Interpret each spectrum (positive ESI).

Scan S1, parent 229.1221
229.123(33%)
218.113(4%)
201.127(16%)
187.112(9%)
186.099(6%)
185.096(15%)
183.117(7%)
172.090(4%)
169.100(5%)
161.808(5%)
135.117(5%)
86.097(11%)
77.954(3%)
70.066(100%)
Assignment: Neutral losses: CO to 201.127. Fragments with one fitting formula: 86.097 C5H12N+. Formula: undetermined. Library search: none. tR 209 s.

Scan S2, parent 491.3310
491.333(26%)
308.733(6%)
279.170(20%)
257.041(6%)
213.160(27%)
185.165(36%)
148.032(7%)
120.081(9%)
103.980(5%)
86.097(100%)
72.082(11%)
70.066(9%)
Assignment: Fragments with one fitting formula: 120.081 C8H10N+, 86.097 C5H12N+, 70.066 C4H8N+. Commonly read as 86.097 (leucine or isoleucine immonium), though other structures fit. Formula: undetermined. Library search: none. tR 215 s.

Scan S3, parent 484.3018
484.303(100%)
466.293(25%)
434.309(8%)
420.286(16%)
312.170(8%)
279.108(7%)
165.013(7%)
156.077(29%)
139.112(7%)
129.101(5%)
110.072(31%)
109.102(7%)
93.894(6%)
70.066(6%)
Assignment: C24H42N3O7+; most likely C24H41N3O7 as [M+H]+. No structure assigned. Class: Carboxylic acids and derivatives. A better scan would help confirm this. Estimated probability 0.77. tR 211 s.
Assigned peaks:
  m/z 484.303 precursor
  m/z 466.293 C24H40N3O6+ (H2O lost)
  m/z 420.286 C23H38N3O4+ (CH2O2 + H2O lost)
  m/z 156.077 C6H10N3O2+
  m/z 139.112 C9H15O+
  m/z 110.072 C5H8N3+
  m/z 109.102 C8H13+
  m/z 70.066 C4H8N+

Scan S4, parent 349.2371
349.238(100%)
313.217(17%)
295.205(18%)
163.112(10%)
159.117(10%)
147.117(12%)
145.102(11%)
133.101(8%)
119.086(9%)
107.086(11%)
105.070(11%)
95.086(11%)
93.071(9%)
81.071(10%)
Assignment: Ion formula C21H33O4+; adduct and structure open. Class: Steroids and steroid derivatives. Estimated probability 1.00. tR 220 s.
Assigned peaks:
  m/z 349.238 precursor
  m/z 313.217 C21H29O2+ (2 H2O lost)
  m/z 163.112 C11H15O+
  m/z 159.117 C12H15+
  m/z 147.117 C11H15+
  m/z 145.102 C11H13+
  m/z 133.101 C10H13+
  m/z 119.086 C9H11+
  m/z 107.086 C8H11+
  m/z 105.070 C8H9+
  m/z 95.086 C7H11+
  m/z 93.071 C7H9+
  m/z 81.071 C6H9+

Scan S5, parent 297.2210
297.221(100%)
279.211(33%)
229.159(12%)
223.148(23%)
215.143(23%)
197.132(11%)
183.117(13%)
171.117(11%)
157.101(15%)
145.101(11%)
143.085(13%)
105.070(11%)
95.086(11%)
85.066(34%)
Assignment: Neutral losses: H2O to 279.211, C5H8 to 229.159. Fragments with one fitting formula: 171.117 C13H15+, 145.101 C11H13+, 105.070 C8H9+, 95.086 C7H11+. Formula: undetermined. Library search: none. tR 210 s.

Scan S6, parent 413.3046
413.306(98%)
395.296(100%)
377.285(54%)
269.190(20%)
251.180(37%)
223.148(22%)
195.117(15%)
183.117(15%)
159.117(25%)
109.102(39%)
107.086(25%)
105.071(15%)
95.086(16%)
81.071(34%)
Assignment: Neutral losses: H2O to 395.296, 2 H2O to 377.285. Fragments with one fitting formula: 159.117 C12H15+, 109.102 C8H13+, 107.086 C8H11+, 105.071 C8H9+, 95.086 C7H11+, 81.071 C6H9+. Formula: undetermined. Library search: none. tR 203 s.

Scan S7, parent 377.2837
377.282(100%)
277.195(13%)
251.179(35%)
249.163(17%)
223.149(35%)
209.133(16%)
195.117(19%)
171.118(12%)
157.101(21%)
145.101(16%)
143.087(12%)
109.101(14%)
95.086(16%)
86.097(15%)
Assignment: Fragments with one fitting formula: 171.118 C13H15+, 157.101 C12H13+, 145.101 C11H13+, 109.101 C8H13+, 95.086 C7H11+. Formula: undetermined. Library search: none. tR 205 s.

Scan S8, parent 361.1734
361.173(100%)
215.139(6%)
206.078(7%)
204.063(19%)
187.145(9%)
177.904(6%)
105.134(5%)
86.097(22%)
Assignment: Best ion formula, uncertain: C17H26N2NaO5+. A better scan would help confirm this. Estimated probability 0.73. tR 199 s.
Assigned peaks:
  m/z 361.173 precursor
  m/z 215.139 C10H19N2O3+
  m/z 206.078 C9H13NNaO3+
  m/z 204.063 C9H11NNaO3+
  m/z 187.145 C9H19N2O2+
  m/z 86.097 C5H12N+

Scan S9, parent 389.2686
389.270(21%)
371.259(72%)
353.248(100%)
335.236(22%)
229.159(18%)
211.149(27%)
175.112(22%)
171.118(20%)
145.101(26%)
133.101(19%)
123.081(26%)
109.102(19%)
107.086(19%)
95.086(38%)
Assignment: [M+H-2H2O]+ of C24H40O6; probably CC(CCC(=O)O)C1CCC2C3C(O)C(O)C4CC(O)CCC4(C)C3CC(O)C12C or a near isomer. Class: Steroids and steroid derivatives. Estimated probability 0.79. tR 218 s.
Assigned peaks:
  m/z 389.270 precursor
  m/z 371.259 C24H35O3+ (H2O lost)
  m/z 353.248 C24H33O2+ (2 H2O lost)
  m/z 229.159 C16H21O+
  m/z 211.149 C16H19+
  m/z 175.112 C12H15O+
  m/z 171.118 C13H15+
  m/z 145.101 C11H13+
  m/z 133.101 C10H13+
  m/z 123.081 C8H11O+
  m/z 109.102 C8H13+
  m/z 107.086 C8H11+
  m/z 95.086 C7H11+
Possible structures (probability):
  3beta,7alpha,12alpha-Trihydroxychol-5-en-24-oic Acid, CC(CCC(=O)O)C1CCC2C3C(O)C=C4CC(O)CCC4(C)C3CC(O)C12C as [M+H-H2O]+ (11%)
  CC(CCC(=O)O)C1CCC2C3C(O)C(O)C4CC(O)CCC4(C)C3CC(O)C12C as [M+H-2H2O]+ (5%)
  CC(CCC(=O)O)C1CCC2C3C(=O)C(O)C4CC(O)CCC4(C)C3CCC12C as [M+H-H2O]+ (4%)
  none of these (80%)

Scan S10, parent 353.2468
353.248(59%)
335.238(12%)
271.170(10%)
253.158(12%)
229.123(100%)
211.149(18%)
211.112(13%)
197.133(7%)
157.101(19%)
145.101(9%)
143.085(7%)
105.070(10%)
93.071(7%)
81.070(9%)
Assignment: Ion formula C24H33O2+; adduct and structure open. Class: Steroids and steroid derivatives. A better scan would help confirm this. Estimated probability 0.95. tR 214 s.
Assigned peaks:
  m/z 353.248 precursor
  m/z 335.238 C24H31O+ (H2O lost)
  m/z 271.170 C18H23O2+ (C6H10 lost)
  m/z 253.158 C18H21O+
  m/z 229.123 C15H17O2+
  m/z 211.149 C16H19+
  m/z 211.112 C15H15O+
  m/z 197.133 C15H17+
  m/z 157.101 C12H13+
  m/z 145.101 C11H13+
  m/z 143.085 C11H11+
  m/z 105.070 C8H9+
  m/z 93.071 C7H9+
  m/z 81.070 C6H9+

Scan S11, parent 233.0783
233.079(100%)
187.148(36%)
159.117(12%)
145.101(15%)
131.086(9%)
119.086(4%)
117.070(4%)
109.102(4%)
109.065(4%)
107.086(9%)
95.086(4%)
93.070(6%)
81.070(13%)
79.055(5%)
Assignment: C11H14NaO4+; most likely C11H14O4 as [M+Na]+. No structure assigned. Estimated probability 0.84. tR 204 s.
Assigned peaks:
  m/z 233.079 precursor
  m/z 131.086 C10H11+
  m/z 119.086 C9H11+
  m/z 117.070 C9H9+
  m/z 109.102 C8H13+
  m/z 109.065 C7H9O+
  m/z 107.086 C8H11+
  m/z 95.086 C7H11+
  m/z 93.070 C7H9+
  m/z 81.070 C6H9+
  m/z 79.055 C6H7+
Possible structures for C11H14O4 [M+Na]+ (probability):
  COc1ccc(CCC(=O)O)cc1OC (13%)
  none of these (87%)

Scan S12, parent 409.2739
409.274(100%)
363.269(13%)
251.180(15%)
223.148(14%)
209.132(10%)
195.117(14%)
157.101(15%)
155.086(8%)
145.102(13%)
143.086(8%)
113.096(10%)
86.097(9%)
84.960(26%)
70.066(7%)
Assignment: Neutral losses: CH2O2 to 363.269. Fragments with one fitting formula: 157.101 C12H13+, 155.086 C12H11+, 145.102 C11H13+, 113.096 C7H13O+, 86.097 C5H12N+. Commonly read as 86.097 (leucine or isoleucine immonium), though other structures fit. Formula: undetermined. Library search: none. tR 208 s.

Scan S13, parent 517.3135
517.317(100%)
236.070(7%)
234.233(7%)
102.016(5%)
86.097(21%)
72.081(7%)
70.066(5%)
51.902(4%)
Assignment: Fragments with one fitting formula: 86.097 C5H12N+, 72.081 C4H10N+. Commonly read as 86.097 (leucine or isoleucine immonium), though other structures fit. Formula: undetermined. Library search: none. tR 205 s.

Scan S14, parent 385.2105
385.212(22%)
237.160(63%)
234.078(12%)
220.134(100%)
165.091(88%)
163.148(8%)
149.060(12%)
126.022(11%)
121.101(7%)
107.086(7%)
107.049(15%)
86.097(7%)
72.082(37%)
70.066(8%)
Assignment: Best ion formula, uncertain: C22H29N2O4+. Estimated probability 0.78. tR 203 s.
Assigned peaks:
  m/z 385.212 precursor
  m/z 237.160 C13H21N2O2+
  m/z 220.134 C13H18NO2+
  m/z 165.091 C10H13O2+
  m/z 163.148 C12H19+
  m/z 149.060 C9H9O2+
  m/z 121.101 C9H13+
  m/z 107.086 C8H11+
  m/z 107.049 C7H7O+
  m/z 86.097 C5H12N+
  m/z 72.082 C4H10N+
  m/z 70.066 C4H8N+

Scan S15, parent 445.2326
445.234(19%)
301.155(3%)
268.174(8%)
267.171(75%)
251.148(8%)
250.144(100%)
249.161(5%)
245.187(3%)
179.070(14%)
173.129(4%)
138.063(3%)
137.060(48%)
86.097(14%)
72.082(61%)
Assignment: [M+H]+ of C24H32N2O6; best candidate, uncertain: JBIR-94, COc1cc(CCC(=O)NCCCCNC(=O)CCc2ccc(O)c(OC)c2)ccc1O. Class: Phenols. Estimated probability 0.69. tR 203 s.
Assigned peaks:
  m/z 445.234 precursor
  m/z 267.171 C14H23N2O3+
  m/z 250.144 C14H20NO3+
  m/z 249.161 C14H21N2O2+
  m/z 179.070 C10H11O3+
  m/z 173.129 C8H17N2O2+
  m/z 137.060 C8H9O2+
  m/z 86.097 C5H12N+
  m/z 72.082 C4H10N+
Possible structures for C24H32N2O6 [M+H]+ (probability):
  JBIR-94, COc1cc(CCC(=O)NCCCCNC(=O)CCc2ccc(O)c(OC)c2)ccc1O (69%)
  none of these (31%)

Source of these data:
Organism: Rattus norvegicus
Acquired on: Q Exactive
Material: feces
Treatment: prebiotic diet (GOS and polydextrose)
Strain: Sprague Dawley
Latitude and longitude as deposited: 42.06 N, 87.67 W
Method: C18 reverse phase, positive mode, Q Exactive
Sleep: sleep deprivation
Extract: methanol-water methanol-water (1:1)
Time: time point 4
Study: ONR Primary - Stool and Plasma
Tags: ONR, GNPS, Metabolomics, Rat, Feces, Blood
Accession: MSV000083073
